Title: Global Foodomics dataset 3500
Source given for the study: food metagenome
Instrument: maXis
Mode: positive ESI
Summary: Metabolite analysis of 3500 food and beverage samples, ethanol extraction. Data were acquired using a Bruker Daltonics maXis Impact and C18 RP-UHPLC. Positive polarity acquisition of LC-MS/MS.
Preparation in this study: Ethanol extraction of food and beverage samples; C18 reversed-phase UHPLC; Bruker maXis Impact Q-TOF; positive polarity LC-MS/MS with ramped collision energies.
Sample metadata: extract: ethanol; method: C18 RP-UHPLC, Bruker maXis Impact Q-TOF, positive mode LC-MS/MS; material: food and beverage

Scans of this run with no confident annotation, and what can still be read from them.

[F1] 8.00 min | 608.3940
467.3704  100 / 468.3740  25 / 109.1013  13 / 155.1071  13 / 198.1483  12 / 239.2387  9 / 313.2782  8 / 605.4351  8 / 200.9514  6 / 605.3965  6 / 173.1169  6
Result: Fragments with one fitting formula: 155.1071 C9H15O2+, 109.1013 C8H13+. Formula: undetermined. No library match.

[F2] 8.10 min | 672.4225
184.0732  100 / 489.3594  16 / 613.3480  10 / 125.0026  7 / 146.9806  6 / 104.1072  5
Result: Best ion formula, uncertain: C33H64NNaO9P+.
Fragment ions: m/z 104.1072 C5H14NO+; m/z 489.3594 C30H49O5+; m/z 613.3480 C30H55NaO9P+ (loss of C3H9N)

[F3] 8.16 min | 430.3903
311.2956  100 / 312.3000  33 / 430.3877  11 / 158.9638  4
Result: [M]+ of C25H52NO4; a weak lead is bis(2-hydroxyethyl)-methyl-(2-octadecanoyloxyethyl)azanium, CCCCCCCCCCCCCCCCCC(=O)OCC[N+](C)(CCO)CCO or something close to it.
Fragment ions: m/z 311.2956 C20H39O2+; m/z 430.3877 C25H52NO4+ precursor
Ranked candidates: 0.62 bis(2-hydroxyethyl)-methyl-(2-octadecanoyloxyethyl)azanium, CCCCCCCCCCCCCCCCCC(=O)OCC[N+](C)(CCO)CCO as [M]+; 0.04 2-(2-prop-2-enoxyethoxy)ethyl octadecanoate, C=CCOCCOCCOC(=O)CCCCCCCCCCCCCCCCC as [M+NH4]+; 0.03 2-[2-[2-(methylamino)ethoxy]ethoxy]ethyl octadecanoate, CCCCCCCCCCCCCCCCCC(=O)OCCOCCOCCNC as [M+H]+; 0.31 not listed

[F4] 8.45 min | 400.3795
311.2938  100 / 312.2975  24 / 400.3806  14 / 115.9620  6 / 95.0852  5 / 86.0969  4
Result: Best ion formula, uncertain: C24H50NO3+.
Fragment ions: m/z 86.0969 C5H12N+; m/z 95.0852 C7H11+; m/z 311.2938 C20H39O2+ (loss of C4H11NO); m/z 400.3806 C24H50NO3+ precursor
Ranked candidates for C24H50NO3 [M]+: 0.42 2-hydroxyethyl-dimethyl-(2-octadecanoyloxyethyl)azanium, CCCCCCCCCCCCCCCCCC(=O)OCC[N+](C)(C)CCO; 0.58 not listed

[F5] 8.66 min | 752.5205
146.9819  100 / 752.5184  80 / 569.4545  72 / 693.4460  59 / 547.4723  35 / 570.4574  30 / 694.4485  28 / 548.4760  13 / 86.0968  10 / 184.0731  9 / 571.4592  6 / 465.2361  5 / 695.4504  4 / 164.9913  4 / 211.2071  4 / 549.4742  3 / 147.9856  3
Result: Likely formula C40H76NO8P ([M+Na]+, ion C40H76NNaO8P+). Class: Glycerophospholipids.
Fragment ions: m/z 86.0968 C5H12N+; m/z 146.9819 C2H5NaO4P+; m/z 465.2361 C23H39NaO6P+; m/z 547.4723 C35H63O4+; m/z 693.4460 C37H67NaO8P+ (loss of C3H9N); m/z 752.5184 C40H76NNaO8P+ precursor

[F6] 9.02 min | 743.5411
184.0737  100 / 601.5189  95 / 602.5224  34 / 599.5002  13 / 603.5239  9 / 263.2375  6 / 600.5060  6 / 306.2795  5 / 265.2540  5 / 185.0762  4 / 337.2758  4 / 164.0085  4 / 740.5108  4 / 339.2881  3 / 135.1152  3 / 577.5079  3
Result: Ion formula C41H77NO8P+; adduct and structure open. Class: Glycerophospholipids. What was isolated is the M+1 isotope of that ion.

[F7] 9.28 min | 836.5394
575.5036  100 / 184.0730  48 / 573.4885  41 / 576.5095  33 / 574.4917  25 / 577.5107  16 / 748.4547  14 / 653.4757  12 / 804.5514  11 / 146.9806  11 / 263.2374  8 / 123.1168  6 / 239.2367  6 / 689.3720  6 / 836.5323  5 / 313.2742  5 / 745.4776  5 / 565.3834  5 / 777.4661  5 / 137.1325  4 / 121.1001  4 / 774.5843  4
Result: Tentatively the lipid PC 36:4;O2 (C44H80NO10P, [M+Na]+). A better scan would help confirm this.
Fragment ions: m/z 123.1168 C9H15+; m/z 137.1325 C10H17+; m/z 146.9806 C3HNO6+•; m/z 239.2367 C16H31O+; m/z 263.2374 C18H31O+; m/z 313.2742 C19H37O3+; m/z 565.3834 C27H59NaO8P+; m/z 573.4885 C37H65O4+; m/z 575.5036 C37H67O4+; m/z 745.4776 C41H71NaO8P+ (loss of C3H9NO2); m/z 748.4547 C39H68NNaO9P+ (loss of C5H12O); m/z 777.4661 C41H71NaO10P+ (loss of C3H9N); m/z 836.5323 C44H80NNaO10P+ precursor

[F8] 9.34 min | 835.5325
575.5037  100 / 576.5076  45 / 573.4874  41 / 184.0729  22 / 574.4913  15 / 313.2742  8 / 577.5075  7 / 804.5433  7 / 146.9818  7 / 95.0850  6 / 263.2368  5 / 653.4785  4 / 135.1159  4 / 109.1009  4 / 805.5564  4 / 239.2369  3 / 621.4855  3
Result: Tentatively the lipid PI 34:2 (C43H79O13P, [M+H]+).
Fragment ions: m/z 95.0850 C7H11+; m/z 135.1159 C10H15+; m/z 263.2368 C18H31O+; m/z 313.2742 C19H37O3+; m/z 573.4874 C37H65O4+; m/z 575.5037 C37H67O4+; m/z 653.4785 C41H65O6+

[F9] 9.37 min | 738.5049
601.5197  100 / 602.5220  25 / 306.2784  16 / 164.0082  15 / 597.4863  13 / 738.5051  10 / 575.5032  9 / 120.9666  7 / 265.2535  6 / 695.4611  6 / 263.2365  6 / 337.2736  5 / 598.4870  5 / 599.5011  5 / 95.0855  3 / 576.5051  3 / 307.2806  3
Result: Likely formula C39H74NO8P ([M+Na]+, ion C39H74NNaO8P+).
Fragment ions: m/z 164.0082 C2H8NNaO4P+; m/z 263.2365 C18H31O+; m/z 265.2535 C18H33O+; m/z 306.2784 C20H36NO+; m/z 337.2736 C21H37O3+; m/z 599.5011 C37H68NaO4+; m/z 695.4611 C37H69NaO8P+ (loss of C2H5N); m/z 738.5051 C39H74NNaO8P+ precursor

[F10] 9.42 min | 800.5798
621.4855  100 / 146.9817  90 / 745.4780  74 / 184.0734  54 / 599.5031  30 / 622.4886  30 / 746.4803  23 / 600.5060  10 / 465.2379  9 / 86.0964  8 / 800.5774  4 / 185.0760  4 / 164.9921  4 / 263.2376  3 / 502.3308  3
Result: Tentatively the lipid PC 36:3;O (C44H82NO9P, [M+H]+).

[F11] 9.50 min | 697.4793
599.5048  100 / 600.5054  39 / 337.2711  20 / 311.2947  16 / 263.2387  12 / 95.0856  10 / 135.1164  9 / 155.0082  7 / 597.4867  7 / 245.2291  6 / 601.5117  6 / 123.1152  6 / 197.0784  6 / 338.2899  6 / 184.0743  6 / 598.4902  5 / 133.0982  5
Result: Tentatively the lipid PA 36:4 (C39H69O8P, [M+H]+). A better scan would help confirm this.
Fragment ions: m/z 95.0856 C7H11+; m/z 135.1164 C10H15+; m/z 311.2947 C20H39O2+; m/z 597.4867 C39H65O4+ (loss of H5O4P); m/z 599.5048 C39H67O4+ (loss of H3PO4)

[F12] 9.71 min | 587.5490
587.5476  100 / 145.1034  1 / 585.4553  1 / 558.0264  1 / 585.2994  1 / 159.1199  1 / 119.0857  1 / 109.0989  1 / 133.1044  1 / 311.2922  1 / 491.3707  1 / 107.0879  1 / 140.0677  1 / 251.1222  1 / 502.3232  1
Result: Ion formula C36H72N2NaO2+; adduct and structure open. This ion alone may not settle the call.

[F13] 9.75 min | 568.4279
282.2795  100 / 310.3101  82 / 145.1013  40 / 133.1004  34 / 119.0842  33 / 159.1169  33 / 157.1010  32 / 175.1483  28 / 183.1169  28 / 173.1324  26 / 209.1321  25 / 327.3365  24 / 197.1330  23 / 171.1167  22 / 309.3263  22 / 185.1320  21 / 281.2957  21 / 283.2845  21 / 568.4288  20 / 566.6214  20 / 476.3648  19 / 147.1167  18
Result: Fragments with one fitting formula: 173.1324 C13H17+, 171.1167 C13H15+, 159.1169 C12H15+, 157.1010 C12H13+, 147.1167 C11H15+, 145.1013 C11H13+. Formula: undetermined. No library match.

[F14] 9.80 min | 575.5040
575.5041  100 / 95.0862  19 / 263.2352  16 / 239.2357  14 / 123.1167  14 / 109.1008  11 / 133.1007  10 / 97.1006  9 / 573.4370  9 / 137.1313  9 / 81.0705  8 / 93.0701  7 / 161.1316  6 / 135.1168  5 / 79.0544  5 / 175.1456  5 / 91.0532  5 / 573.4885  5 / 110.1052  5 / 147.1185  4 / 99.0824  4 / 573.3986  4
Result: Best ion formula, uncertain: C37H67O4+.
Fragment ions: m/z 79.0544 C6H7+; m/z 81.0705 C6H9+; m/z 93.0701 C7H9+; m/z 95.0862 C7H11+; m/z 97.1006 C7H13+; m/z 109.1008 C8H13+; m/z 123.1167 C9H15+; m/z 133.1007 C10H13+; m/z 135.1168 C10H15+; m/z 161.1316 C12H17+; m/z 575.5041 C37H67O4+ precursor

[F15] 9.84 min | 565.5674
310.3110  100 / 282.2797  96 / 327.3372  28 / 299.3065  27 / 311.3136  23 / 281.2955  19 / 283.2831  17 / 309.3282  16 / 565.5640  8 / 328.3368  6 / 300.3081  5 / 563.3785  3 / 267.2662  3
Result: [M+H]+ of C36H72N2O2; a weak lead is N-[2-(hexadecanoylamino)ethyl]octadecanamide, CCCCCCCCCCCCCCCCCC(=O)NCCNC(=O)CCCCCCCCCCCCCCC or something close to it. Class: Fatty Acyls.
Fragment ions: m/z 281.2955 C18H37N2+; m/z 282.2797 C18H36NO+; m/z 299.3065 C18H39N2O+; m/z 310.3110 C20H40NO+; m/z 327.3372 C20H43N2O+; m/z 565.5640 C36H73N2O2+ precursor
Ranked candidates for C36H72N2O2 [M+H]+: 0.43 N-[2-(hexadecanoylamino)ethyl]octadecanamide, CCCCCCCCCCCCCCCCCC(=O)NCCNC(=O)CCCCCCCCCCCCCCC; 0.57 not listed

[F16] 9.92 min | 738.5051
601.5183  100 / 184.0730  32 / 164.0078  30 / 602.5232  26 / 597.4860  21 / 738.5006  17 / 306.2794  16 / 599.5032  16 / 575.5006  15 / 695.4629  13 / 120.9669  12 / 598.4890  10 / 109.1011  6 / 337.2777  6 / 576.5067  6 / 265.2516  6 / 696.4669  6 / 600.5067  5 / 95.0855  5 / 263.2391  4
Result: Best ion formula, uncertain: C39H74NNaO8P+. Class: Glycerophospholipids.
Fragment ions: m/z 95.0855 C7H11+; m/z 109.1011 C8H13+; m/z 164.0078 C2H8NNaO4P+; m/z 265.2516 C18H33O+; m/z 306.2794 C20H36NO+; m/z 575.5006 C35H68NaO4+; m/z 601.5183 C37H70NaO4+; m/z 695.4629 C37H69NaO8P+ (loss of C2H5N); m/z 738.5006 C39H74NNaO8P+ precursor

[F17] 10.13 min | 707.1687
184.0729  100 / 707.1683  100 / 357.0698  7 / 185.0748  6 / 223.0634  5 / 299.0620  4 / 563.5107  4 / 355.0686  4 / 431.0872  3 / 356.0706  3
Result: Reads as siloxane background ion. A better scan would help confirm this.

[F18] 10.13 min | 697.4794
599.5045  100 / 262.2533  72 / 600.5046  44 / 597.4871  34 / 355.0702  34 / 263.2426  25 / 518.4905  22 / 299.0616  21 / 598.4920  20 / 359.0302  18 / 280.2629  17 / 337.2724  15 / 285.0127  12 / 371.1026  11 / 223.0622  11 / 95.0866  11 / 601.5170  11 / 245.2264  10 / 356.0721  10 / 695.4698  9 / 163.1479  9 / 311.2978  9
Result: Likely formula C39H69O8P ([M+H]+, ion C39H70O8P+).

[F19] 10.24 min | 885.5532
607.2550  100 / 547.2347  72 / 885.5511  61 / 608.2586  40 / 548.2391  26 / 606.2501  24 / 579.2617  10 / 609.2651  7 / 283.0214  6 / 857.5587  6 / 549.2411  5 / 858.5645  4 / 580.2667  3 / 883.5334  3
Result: Likely formula C55H72N4O6 ([M+H]+, ion C55H73N4O6+). Class: Tetrapyrroles and derivatives.
Fragment ions: m/z 547.2347 C33H31N4O4+; m/z 607.2550 C35H35N4O6+; m/z 857.5587 C54H73N4O5+ (loss of CO); m/z 885.5511 C55H73N4O6+ precursor
Ranked candidates for C55H72N4O6 [M+H]+: 0.30 C=CC1=C(C)C2=NC1=CC1=NC(=C(CC)C1=CO)C=c1[nH]c3c(c1C)C(=O)C(C(=O)OC)C=3C1=NC(=C2)C(C)C1CCC(=O)OCC=C(C)CCCC(C)CCCC(C)CCCC(C)C; 0.07 C=CC1=C(C)C2=NC1=CC1=NC(=CC3=NC4=C(C5=NC(=C2)C(C)C5CCC(=O)OCC=C(C)CCCC(C)CCCC(C)CCCC(C)C)C(O)(C(=O)OC)C(=O)C4=C3C)C(CC)=C1C; 0.04 C=CC1=C2C=C3N=C(C=c4[nH]c5c(c4C)C(=O)C(C(=O)OC)C=5C4=NC(=CC(=N2)C1=CO)C(C)C4CCC(=O)OCC=C(C)CCCC(C)CCCC(C)CCCC(C)C)C(CC)=C3C; 0.59 not listed

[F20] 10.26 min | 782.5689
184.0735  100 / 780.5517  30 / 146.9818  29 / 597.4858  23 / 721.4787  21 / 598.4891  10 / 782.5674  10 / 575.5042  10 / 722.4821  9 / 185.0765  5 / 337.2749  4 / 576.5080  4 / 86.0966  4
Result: Best ion formula, uncertain: C44H81NO8P+. Class: Glycerophospholipids.
Fragment ions: m/z 337.2749 C21H37O3+; m/z 575.5042 C37H67O4+; m/z 782.5674 C44H81NO8P+ precursor

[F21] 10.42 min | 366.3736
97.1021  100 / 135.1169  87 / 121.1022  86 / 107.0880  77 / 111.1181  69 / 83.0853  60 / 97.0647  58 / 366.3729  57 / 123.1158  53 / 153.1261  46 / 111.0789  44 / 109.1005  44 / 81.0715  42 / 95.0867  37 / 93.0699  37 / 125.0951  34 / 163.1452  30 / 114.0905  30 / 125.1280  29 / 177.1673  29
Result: Ion formula C24H48NO+; adduct and structure open. A better scan would help confirm this.

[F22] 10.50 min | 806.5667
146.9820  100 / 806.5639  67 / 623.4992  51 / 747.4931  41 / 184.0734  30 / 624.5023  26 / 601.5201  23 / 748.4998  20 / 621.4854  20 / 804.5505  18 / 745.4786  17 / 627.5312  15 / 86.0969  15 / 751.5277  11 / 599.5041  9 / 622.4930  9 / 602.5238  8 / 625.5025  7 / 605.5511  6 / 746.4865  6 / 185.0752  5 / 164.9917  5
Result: Best ion formula, uncertain: C44H82NNaO8P+. Class: Glycerophospholipids.
Fragment ions: m/z 86.0969 C5H12N+; m/z 146.9820 C2H5NaO4P+; m/z 164.9917 C2H7NaO5P+; m/z 599.5041 C39H67O4+; m/z 601.5201 C39H69O4+; m/z 605.5511 C39H73O4+; m/z 622.4930 C35H70NNaO4P+; m/z 627.5312 C39H72NaO4+; m/z 747.4931 C41H73NaO8P+ (loss of C3H9N); m/z 748.4998 C41H74NaO8P+•; m/z 806.5639 C44H82NNaO8P+ precursor
